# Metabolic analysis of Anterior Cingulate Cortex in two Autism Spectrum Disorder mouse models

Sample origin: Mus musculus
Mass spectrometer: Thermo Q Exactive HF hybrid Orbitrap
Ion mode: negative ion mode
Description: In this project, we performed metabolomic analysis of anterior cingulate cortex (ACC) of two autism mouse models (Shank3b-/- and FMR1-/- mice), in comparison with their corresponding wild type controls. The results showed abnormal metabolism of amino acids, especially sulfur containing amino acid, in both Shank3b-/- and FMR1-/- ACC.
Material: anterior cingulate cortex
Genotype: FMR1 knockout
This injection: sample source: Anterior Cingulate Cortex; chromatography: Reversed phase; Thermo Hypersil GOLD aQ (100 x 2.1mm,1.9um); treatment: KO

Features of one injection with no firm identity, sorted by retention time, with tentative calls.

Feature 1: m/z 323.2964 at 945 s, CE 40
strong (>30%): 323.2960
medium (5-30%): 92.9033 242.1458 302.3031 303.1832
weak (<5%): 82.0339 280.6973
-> Tentative composition C21H39O2-.

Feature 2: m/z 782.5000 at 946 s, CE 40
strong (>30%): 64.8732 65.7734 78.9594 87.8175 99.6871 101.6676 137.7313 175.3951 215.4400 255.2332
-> Tentative composition C40H74NNaO10P-. This ion alone may not settle the call. Some main peaks are unassigned, so the spectrum may be mixed.

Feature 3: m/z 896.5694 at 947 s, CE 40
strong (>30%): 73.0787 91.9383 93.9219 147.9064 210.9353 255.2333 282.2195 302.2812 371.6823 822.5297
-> Tentative composition C48H83NO12P-. This scan alone may not settle the call.
